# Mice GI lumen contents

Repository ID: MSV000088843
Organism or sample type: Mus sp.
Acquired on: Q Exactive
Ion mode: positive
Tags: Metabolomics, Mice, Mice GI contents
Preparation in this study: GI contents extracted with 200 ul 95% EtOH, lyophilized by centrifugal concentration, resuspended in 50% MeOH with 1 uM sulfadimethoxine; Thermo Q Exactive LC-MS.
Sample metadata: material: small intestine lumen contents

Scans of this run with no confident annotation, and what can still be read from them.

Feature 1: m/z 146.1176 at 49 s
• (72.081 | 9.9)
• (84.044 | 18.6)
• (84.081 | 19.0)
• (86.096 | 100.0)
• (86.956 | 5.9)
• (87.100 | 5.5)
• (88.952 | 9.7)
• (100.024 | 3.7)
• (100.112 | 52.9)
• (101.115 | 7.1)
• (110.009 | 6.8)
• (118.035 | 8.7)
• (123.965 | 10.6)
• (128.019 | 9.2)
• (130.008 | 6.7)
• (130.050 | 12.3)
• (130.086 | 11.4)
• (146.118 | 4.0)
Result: The ion is C7H16NO2+. A better scan would help confirm this.
Peaks: m/z 146.118 C7H16NO2+ (precursor); m/z 130.086 C6H12NO2+ (loss of CH4); m/z 100.112 C6H14N+ (loss of CH2O2); m/z 86.096 C5H12N+ (loss of C2H4O2); m/z 84.081 C5H10N+ (loss of C2H6O2); m/z 84.044 C4H6NO+ (loss of C3H10O); m/z 72.081 C4H10N+ (loss of C3H6O2)

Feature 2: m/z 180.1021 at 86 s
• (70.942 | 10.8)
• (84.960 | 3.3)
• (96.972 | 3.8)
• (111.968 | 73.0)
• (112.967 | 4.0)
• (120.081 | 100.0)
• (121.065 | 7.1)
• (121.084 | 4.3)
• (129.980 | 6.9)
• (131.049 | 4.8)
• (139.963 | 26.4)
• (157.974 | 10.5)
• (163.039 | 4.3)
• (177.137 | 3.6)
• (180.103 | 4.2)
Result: Best structure, with high confidence: Methyl l-phenylalaninate, COC(=O)C(N)Cc1ccccc1 (C10H13NO2, [M+H]+). Some main peaks are unassigned, so the spectrum may be mixed.

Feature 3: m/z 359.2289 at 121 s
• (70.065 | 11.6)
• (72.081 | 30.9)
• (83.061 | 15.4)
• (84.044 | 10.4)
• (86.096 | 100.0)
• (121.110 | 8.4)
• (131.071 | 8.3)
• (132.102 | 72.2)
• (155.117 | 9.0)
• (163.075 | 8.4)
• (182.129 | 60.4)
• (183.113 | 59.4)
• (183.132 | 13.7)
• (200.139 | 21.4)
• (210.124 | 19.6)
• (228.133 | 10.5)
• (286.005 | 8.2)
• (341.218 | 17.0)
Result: Tentatively Gln-Val-Leu, CC(C)CC(NC(=O)C(NC(=O)C(N)CCC(N)=O)C(C)C)C(=O)O or a related isomer (C16H30N4O5, [M+H]+).
Candidates for C16H30N4O5 [M+H]+, with the chance of each: Gln-Val-Leu, CC(C)CC(NC(=O)C(NC(=O)C(N)CCC(N)=O)C(C)C)C(=O)O: 0.33; Gln-Val-Ile, CCC(C)C(NC(=O)C(NC(=O)C(N)CCC(N)=O)C(C)C)C(=O)O: 0.12; none of these: 0.55
Peaks: m/z 341.218 C16H29N4O4+ (loss of H2O); m/z 228.133 C10H18N3O3+ (loss of C6H13NO2); m/z 210.124 C10H16N3O2+ (loss of C6H15NO3); m/z 200.139 C9H18N3O2+ (loss of C7H13NO3); m/z 183.113 C9H15N2O2+ (loss of C7H16N2O3); m/z 182.129 C9H16N3O+ (loss of C7H15NO4); m/z 163.075 C10H11O2+ (loss of C6H20N4O3); m/z 155.117 C8H15N2O+; m/z 132.102 C6H14NO2+; m/z 131.071 C6H11O3+; m/z 86.096 C5H12N+; m/z 84.044 C4H6NO+; m/z 83.061 C4H7N2+; m/z 72.081 C4H10N+; m/z 70.065 C4H8N+

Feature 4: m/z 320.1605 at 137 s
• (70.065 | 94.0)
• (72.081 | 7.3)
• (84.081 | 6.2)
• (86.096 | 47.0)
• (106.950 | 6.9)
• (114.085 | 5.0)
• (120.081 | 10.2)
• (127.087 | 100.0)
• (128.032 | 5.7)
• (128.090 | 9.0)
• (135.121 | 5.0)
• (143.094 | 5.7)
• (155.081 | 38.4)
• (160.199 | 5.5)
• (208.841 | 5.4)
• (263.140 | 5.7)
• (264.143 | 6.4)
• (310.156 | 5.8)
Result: Tentatively Gly-Phe-Pro, NCC(=O)NC(Cc1ccccc1)C(=O)N1CCCC1C(=O)O or a related isomer (C16H21N3O4, [M+H]+).
Candidates for C16H21N3O4 [M+H]+, with the chance of each: Gly-Phe-Pro, NCC(=O)NC(Cc1ccccc1)C(=O)N1CCCC1C(=O)O: 0.34; Gly-Pro-Phe, NCC(=O)N1CCCC1C(=O)NC(Cc1ccccc1)C(=O)O: 0.15; none of these: 0.51
Peaks: m/z 263.140 C14H19N2O3+ (loss of C2H3NO); m/z 155.081 C7H11N2O2+ (loss of C9H11NO2); m/z 127.087 C6H11N2O+ (loss of C10H11NO3); m/z 120.081 C8H10N+; m/z 86.096 C5H12N+; m/z 84.081 C5H10N+; m/z 72.081 C4H10N+; m/z 70.065 C4H8N+

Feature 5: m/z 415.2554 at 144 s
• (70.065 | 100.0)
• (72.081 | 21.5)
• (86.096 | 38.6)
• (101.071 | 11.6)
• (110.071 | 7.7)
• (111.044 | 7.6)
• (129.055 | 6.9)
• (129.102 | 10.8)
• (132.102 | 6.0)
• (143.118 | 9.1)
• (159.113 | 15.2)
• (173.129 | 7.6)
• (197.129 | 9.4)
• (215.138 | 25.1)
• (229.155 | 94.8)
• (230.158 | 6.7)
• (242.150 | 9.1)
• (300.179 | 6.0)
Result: Tentatively CCC(C)C(NC(=O)C1CCCN1C(=O)C(NC(=O)C(N)CO)C(C)C)C(=O)O or a related isomer (C19H34N4O6, [M+H]+).
Candidates for C19H34N4O6 [M+H]+, with the chance of each: CCC(C)C(NC(=O)C1CCCN1C(=O)C(NC(=O)C(N)CO)C(C)C)C(=O)O: 0.17; CCC(C)C(NC(=O)C1CCCN1C(=O)C(CO)NC(=O)C(N)C(C)C)C(=O)O (in silico): 0.04; none of these: 0.79
Peaks: m/z 242.150 C11H20N3O3+ (loss of C8H15NO3); m/z 229.155 C11H21N2O3+ (loss of C8H14N2O3); m/z 215.138 C10H19N2O3+; m/z 197.129 C10H17N2O2+; m/z 173.129 C8H17N2O2+; m/z 159.113 C7H15N2O2+; m/z 143.118 C7H15N2O+; m/z 132.102 C6H14NO2+; m/z 129.102 C6H13N2O+; m/z 129.055 C6H9O3+; m/z 111.044 C6H7O2+; m/z 110.071 C5H8N3+; m/z 101.071 C4H9N2O+; m/z 86.096 C5H12N+; m/z 72.081 C4H10N+; m/z 70.065 C4H8N+

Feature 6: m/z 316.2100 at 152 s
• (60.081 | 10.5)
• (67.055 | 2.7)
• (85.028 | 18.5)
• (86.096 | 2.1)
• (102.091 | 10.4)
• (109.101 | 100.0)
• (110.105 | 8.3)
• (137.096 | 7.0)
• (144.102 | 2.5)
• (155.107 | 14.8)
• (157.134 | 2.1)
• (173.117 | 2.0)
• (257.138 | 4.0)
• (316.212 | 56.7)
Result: Low-mass fragments fit 155.107 C9H15O2+, 109.101 C8H13+, 102.091 C5H12NO+, 85.028 C4H5O2+, 60.081 C3H10N+.

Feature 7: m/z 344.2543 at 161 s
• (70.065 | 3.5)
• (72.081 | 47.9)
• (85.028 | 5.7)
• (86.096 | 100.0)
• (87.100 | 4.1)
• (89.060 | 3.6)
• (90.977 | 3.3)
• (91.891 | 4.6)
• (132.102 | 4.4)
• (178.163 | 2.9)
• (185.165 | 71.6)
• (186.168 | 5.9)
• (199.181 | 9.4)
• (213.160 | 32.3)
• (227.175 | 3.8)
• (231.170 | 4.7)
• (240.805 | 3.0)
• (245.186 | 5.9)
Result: Tentatively Val-Leu-Ile, CCC(C)C(NC(=O)C(CC(C)C)NC(=O)C(N)C(C)C)C(=O)O or a related isomer (C17H33N3O4, [M+H]+).
Candidates for C17H33N3O4 [M+H]+, with the chance of each: Val-Ile-Ile, CCC(C)C(NC(=O)C(NC(=O)C(N)C(C)C)C(C)CC)C(=O)O: 0.06; Val-Ile-Leu, CCC(C)C(NC(=O)C(N)C(C)C)C(=O)NC(CC(C)C)C(=O)O: 0.04; Val-Leu-Ile, CCC(C)C(NC(=O)C(CC(C)C)NC(=O)C(N)C(C)C)C(=O)O: 0.03; none of these: 0.87
Peaks: m/z 245.186 C12H25N2O3+ (loss of C5H9NO); m/z 231.170 C11H23N2O3+ (loss of C6H11NO); m/z 213.160 C11H21N2O2+ (loss of C6H13NO2); m/z 199.181 C11H23N2O+ (loss of C6H11NO3); m/z 185.165 C10H21N2O+ (loss of C7H13NO3); m/z 132.102 C6H14NO2+; m/z 86.096 C5H12N+; m/z 85.028 C4H5O2+; m/z 72.081 C4H10N+

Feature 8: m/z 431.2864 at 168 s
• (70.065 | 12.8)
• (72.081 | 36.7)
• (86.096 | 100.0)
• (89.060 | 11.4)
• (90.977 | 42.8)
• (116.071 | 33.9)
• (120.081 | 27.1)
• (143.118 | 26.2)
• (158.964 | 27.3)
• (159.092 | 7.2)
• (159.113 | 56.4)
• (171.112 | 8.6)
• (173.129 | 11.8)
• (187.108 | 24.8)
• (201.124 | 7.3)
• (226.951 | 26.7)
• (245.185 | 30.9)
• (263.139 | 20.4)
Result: Tentative composition C20H39N4O6+.
Peaks: m/z 201.124 C9H17N2O3+; m/z 187.108 C8H15N2O3+; m/z 173.129 C8H17N2O2+; m/z 171.112 C8H15N2O2+; m/z 159.113 C7H15N2O2+; m/z 159.092 C10H11N2+; m/z 143.118 C7H15N2O+; m/z 120.081 C8H10N+; m/z 116.071 C5H10NO2+; m/z 89.060 C4H9O2+; m/z 86.096 C5H12N+; m/z 72.081 C4H10N+; m/z 70.065 C4H8N+

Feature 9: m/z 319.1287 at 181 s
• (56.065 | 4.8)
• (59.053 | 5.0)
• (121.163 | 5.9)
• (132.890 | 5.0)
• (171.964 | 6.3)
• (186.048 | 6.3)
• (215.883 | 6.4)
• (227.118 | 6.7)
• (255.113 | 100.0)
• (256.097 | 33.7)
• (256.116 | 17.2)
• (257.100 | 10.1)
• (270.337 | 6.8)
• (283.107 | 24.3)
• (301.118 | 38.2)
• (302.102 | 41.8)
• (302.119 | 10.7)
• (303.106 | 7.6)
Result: Likely formula C16H18N2O5 ([M+H]+, ion C16H19N2O5+).
Candidates for C16H18N2O5 [M+H]+, with the chance of each: C=CC1=C(C)C(=O)NC1=CC1(O)NC(=O)C(CCC(=O)O)=C1C: 0.16; C=CC1=C(C)C(=O)NC1(O)C=C1NC(=O)C(CCC(=O)O)=C1C: 0.15; C=CC1=C(C)C(O)(C=C2NC(=O)C(CCC(=O)O)=C2C)NC1=O: 0.12; C=CC1=C(C)C(=CC2(O)NC(=O)C(CCC(=O)O)=C2C)NC1=O: 0.12; none of these: 0.45
Peaks: m/z 302.102 C16H16NO5+ (loss of NH3); m/z 301.118 C16H17N2O4+ (loss of H2O); m/z 283.107 C16H15N2O3+ (loss of 2 H2O); m/z 256.097 C15H14NO3+ (loss of CH5NO2); m/z 255.113 C15H15N2O2+ (loss of CH2O2 + H2O); m/z 227.118 C14H15N2O+ (loss of C2H4O4)

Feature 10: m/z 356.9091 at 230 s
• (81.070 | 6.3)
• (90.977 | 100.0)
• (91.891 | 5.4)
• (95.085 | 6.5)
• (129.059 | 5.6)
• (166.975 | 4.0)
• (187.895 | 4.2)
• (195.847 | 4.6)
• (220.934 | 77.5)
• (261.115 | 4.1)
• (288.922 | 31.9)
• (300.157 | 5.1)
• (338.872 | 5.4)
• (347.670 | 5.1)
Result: Low-mass fragments fit 95.085 C7H11+, 81.070 C6H9+.

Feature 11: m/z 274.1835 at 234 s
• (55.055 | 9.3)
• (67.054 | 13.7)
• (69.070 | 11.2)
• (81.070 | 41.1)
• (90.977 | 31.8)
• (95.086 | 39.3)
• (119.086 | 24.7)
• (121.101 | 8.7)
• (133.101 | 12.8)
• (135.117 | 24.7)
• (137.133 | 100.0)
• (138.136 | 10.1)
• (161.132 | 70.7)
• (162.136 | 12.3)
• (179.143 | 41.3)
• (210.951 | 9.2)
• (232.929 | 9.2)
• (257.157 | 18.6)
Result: Tentative composition C14H28NO2S+.
Peaks: m/z 257.157 C14H25O2S+ (loss of NH3); m/z 179.143 C12H19O+ (loss of C2H9NOS); m/z 161.132 C12H17+ (loss of C2H11NO2S); m/z 137.133 C10H17+ (loss of C4H11NO2S); m/z 135.117 C10H15+ (loss of C4H13NO2S); m/z 133.101 C10H13+ (loss of C4H15NO2S); m/z 121.101 C9H13+ (loss of C5H15NO2S); m/z 119.086 C9H11+ (loss of C5H17NO2S); m/z 95.086 C7H11+ (loss of C7H17NO2S); m/z 81.070 C6H9+ (loss of C8H19NO2S); m/z 69.070 C5H9+; m/z 67.054 C5H7+; m/z 55.055 C4H7+

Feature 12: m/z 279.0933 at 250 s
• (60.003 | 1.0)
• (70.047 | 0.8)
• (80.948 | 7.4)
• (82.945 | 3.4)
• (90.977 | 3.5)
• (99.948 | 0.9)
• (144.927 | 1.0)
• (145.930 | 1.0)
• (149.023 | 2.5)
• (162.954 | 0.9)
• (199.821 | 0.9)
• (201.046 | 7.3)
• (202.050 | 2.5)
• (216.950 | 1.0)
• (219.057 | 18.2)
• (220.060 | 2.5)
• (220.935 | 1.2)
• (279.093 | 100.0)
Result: Tentative composition C18H16OP+.

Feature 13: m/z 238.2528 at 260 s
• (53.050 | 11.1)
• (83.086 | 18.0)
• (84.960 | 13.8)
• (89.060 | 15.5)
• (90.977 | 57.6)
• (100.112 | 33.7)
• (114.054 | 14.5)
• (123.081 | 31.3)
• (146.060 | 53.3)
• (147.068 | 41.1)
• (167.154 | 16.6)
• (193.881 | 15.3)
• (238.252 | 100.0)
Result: Tentative composition C16H32N+. May be an in-source fragment. Some main peaks are unassigned, so the spectrum may be mixed.

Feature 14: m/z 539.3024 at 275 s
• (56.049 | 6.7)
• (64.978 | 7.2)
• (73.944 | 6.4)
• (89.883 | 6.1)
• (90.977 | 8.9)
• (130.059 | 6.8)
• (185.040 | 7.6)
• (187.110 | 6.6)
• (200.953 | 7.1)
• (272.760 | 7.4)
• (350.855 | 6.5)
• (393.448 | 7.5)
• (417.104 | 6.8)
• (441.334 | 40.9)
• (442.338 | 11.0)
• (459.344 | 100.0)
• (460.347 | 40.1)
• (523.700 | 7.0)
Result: Tentative composition C27H48NaO7S+. Another ion of the same compound would help confirm this.
Peaks: m/z 459.344 C27H48NaO4+ (loss of SO3); m/z 441.334 C27H46NaO3+ (loss of H2O4S); m/z 187.110 C11H16NaO+

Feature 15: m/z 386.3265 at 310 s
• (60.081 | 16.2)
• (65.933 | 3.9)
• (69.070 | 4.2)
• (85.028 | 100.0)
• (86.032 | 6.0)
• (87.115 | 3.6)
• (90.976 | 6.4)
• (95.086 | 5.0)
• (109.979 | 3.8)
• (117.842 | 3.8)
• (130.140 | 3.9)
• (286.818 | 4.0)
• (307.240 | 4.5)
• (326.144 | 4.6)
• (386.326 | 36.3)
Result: The ion is C22H44NO4+. A better scan would help confirm this.
Peaks: m/z 386.326 C22H44NO4+ (precursor); m/z 95.086 C7H11+; m/z 85.028 C4H5O2+; m/z 69.070 C5H9+; m/z 60.081 C3H10N+
